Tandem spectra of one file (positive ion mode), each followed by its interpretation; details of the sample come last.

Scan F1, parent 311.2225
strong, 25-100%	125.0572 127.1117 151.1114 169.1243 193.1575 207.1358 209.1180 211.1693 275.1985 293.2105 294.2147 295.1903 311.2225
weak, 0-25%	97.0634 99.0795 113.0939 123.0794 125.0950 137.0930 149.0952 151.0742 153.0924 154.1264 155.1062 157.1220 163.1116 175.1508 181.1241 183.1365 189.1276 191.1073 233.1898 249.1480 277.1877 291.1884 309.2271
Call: Composition C18H31O4+; not identified further. Retention 230 s.

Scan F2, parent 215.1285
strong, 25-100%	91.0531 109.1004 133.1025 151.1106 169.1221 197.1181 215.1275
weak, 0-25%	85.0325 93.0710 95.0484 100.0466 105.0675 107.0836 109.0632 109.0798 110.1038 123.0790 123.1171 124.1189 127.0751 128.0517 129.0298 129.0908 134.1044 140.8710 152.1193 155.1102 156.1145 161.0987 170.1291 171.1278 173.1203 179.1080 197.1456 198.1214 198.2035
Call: Composition C11H19O4+; not identified further. A better scan would help confirm this. Retention 230 s.

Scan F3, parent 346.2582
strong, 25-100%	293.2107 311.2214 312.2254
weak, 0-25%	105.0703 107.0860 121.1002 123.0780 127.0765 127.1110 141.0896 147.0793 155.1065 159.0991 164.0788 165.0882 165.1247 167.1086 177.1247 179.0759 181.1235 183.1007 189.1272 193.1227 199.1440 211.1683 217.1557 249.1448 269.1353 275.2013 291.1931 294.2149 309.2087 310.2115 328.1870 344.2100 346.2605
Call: Ion formula probably C18H36NO5+. A better scan would help confirm this. (p = 0.86). Retention 230 s.
Peak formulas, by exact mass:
  105.0703: C8H9+
  107.0860: C8H11+
  121.1002: C9H13+
  127.1110: C8H15O+
  155.1065: C9H15O2+
  181.1235: C11H17O2+
  183.1007: C10H15O3+
  189.1272: C13H17O+
  211.1683: C13H23O2+
  275.2013: C18H27O2+ (loss of H9NO3)
  293.2107: C18H29O3+ (loss of 2 H2O + NH3)
  311.2214: C18H31O4+ (loss of H2O + NH3)
  346.2605: precursor

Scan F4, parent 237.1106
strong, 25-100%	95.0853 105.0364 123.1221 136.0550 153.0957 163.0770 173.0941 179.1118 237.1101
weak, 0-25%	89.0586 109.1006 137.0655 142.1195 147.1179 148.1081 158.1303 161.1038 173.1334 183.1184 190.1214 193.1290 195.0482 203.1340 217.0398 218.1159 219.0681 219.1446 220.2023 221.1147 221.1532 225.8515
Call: Ion formula probably C11H18NaO4+. Another ion of the same compound would help confirm this. Retention 232 s.

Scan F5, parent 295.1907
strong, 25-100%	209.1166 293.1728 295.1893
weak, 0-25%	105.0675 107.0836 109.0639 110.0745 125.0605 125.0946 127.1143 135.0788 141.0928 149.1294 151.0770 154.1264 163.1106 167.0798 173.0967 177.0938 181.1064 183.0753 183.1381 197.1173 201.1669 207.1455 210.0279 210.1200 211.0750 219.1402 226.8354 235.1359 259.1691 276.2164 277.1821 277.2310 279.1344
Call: Composition C17H27O4+; not identified further. A better scan would help confirm this. Retention 233 s.

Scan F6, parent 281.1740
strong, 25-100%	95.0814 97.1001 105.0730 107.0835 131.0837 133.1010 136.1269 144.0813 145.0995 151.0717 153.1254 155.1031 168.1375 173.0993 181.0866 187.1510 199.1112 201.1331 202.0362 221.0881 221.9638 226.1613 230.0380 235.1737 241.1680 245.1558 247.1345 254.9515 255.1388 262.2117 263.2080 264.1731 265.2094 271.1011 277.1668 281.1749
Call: Ion formula probably C16H25O4+. Some main peaks are unassigned, so the spectrum may be mixed. Retention 233 s.

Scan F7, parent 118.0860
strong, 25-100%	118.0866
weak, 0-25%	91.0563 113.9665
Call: Ion formula probably C5H12NO2+. A better scan would help confirm this. Retention 235 s.

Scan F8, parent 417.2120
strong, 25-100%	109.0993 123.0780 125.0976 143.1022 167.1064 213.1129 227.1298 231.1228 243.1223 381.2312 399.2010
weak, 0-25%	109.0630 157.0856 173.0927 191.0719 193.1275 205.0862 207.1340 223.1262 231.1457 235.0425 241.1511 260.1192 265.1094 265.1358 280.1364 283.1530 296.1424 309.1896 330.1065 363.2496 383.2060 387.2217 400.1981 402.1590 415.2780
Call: Losses from the precursor: H2O to 399.2010. Candidate ion formulas, none certain: C19H30N4NaO5+ 0.10. Retention 236 s.

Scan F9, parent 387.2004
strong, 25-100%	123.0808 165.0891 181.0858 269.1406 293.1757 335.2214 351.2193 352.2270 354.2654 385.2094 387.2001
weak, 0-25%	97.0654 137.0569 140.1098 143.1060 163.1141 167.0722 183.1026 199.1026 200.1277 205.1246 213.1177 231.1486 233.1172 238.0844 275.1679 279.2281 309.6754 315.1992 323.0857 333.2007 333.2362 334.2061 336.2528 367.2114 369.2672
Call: Low-mass fragments fit 123.0808 C8H11O+, 97.0654 C6H9O+. Retention 237 s.

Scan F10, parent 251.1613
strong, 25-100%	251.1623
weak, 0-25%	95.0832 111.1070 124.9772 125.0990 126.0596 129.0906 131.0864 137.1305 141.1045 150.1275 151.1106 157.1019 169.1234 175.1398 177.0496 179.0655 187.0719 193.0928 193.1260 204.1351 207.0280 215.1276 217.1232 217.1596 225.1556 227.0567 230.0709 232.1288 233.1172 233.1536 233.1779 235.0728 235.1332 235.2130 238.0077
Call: Ion formula probably C13H24NaO3+. A better scan would help confirm this. Retention 238 s.

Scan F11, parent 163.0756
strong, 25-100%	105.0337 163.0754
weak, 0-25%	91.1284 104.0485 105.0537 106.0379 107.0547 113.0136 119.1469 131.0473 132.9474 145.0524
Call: Ion formula probably C10H11O2+. May be an in-source fragment. (p = 0.76). Retention 240 s.
Peak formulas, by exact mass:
  105.0337: C7H5O+ (loss of C3H6O)
  163.0754: precursor

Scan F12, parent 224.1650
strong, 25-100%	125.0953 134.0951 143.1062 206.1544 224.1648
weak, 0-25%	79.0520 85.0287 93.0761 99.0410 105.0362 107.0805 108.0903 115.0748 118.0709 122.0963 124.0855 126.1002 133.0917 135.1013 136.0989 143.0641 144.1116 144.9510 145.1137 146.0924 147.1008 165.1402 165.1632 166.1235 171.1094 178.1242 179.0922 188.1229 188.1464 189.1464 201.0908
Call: Composition C13H22NO2+; not identified further. Retention 244 s.

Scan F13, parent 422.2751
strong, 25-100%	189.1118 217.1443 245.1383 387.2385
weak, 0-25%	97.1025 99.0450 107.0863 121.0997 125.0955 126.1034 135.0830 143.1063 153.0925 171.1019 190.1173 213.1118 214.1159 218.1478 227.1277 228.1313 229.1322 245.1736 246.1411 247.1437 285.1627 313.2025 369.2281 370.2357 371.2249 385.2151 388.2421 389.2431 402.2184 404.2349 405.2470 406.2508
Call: Ion formula probably C20H40NO8+. Retention 254 s.
Peak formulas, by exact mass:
  99.0450: C5H7O2+
  107.0863: C8H11+
  125.0955: C8H13O+
  143.1063: C8H15O2+
  171.1019: C9H15O3+
  189.1118: C9H17O4+
  213.1118: C11H17O4+
  217.1443: C11H21O4+
  227.1277: C12H19O4+
  245.1383: C12H21O5+
  245.1736: C13H25O4+
  313.2025: C17H29O5+
  369.2281: C20H33O6+ (loss of 2 H2O + NH3)
  387.2385: C20H35O7+ (loss of H2O + NH3)
  405.2470: C20H37O8+ (loss of NH3)

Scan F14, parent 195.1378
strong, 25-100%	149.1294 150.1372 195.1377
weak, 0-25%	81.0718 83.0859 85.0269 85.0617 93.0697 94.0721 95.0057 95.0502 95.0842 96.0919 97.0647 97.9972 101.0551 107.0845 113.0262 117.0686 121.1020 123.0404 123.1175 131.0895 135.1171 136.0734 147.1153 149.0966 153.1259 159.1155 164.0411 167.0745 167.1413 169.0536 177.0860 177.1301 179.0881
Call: Composition C12H19O2+; not identified further. A better scan would help confirm this. Retention 256 s.

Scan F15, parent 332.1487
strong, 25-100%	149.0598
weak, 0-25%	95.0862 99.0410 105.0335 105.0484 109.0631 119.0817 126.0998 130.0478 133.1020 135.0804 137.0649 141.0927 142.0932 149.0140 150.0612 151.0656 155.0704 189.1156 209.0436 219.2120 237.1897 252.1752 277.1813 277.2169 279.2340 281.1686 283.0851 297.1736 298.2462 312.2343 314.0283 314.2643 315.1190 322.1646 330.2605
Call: Composition C18H22NO5+; not identified further. A better scan would help confirm this. (p = 0.93). Retention 256 s.
Peak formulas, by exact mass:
  105.0335: C7H5O+
  149.0598: C9H9O2+

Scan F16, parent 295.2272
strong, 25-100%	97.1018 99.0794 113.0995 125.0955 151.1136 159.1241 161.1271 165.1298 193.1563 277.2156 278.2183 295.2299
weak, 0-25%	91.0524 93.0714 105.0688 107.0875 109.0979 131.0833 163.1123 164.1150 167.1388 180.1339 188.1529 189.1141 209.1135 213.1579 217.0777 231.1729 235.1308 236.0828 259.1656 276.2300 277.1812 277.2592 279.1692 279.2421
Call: Losses from the precursor: H2O to 277.2156. Low-mass fragments fit 163.1123 C11H15O+, 97.1018 C7H13+. Retention 257 s.

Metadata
Sample origin: Homo sapiens
MS platform: maXis
Preparation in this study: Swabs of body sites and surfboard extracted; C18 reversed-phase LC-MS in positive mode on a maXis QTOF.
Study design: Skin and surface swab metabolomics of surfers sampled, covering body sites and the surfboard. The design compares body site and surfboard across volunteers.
Material: skin swab: Eye
Method: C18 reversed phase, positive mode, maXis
Data set: Surferbiome Ireland
